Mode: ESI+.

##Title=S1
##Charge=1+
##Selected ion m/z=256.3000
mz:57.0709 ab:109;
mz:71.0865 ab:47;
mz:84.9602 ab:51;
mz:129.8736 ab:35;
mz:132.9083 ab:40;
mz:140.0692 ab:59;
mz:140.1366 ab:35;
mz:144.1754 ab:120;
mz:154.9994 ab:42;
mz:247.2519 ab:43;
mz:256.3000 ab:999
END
Composition C17H38N+; not identified further. This scan alone may not settle the call. It comes off at 4.6 min.

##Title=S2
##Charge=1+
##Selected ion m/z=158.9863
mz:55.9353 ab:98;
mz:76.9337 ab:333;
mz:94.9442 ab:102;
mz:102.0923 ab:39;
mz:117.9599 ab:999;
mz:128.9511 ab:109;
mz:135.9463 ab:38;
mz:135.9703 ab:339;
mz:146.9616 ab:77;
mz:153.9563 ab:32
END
Reads as inorganic or metal-containing ion. It comes off at 5.2 min.

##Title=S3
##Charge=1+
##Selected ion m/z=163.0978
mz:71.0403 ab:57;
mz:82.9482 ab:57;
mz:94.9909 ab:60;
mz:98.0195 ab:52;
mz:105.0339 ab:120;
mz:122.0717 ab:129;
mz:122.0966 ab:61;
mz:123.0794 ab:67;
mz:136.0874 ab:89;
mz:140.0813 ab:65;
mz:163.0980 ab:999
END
Ion formula probably C8H11N4+. It comes off at 8.0 min.

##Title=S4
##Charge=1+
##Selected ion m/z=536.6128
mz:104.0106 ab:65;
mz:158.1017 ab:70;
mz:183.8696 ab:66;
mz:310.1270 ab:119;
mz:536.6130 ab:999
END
Ion formula probably C37H78N+. It comes off at 8.5 min.

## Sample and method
Acquired on: Q Exactive
Run type: blank
Method: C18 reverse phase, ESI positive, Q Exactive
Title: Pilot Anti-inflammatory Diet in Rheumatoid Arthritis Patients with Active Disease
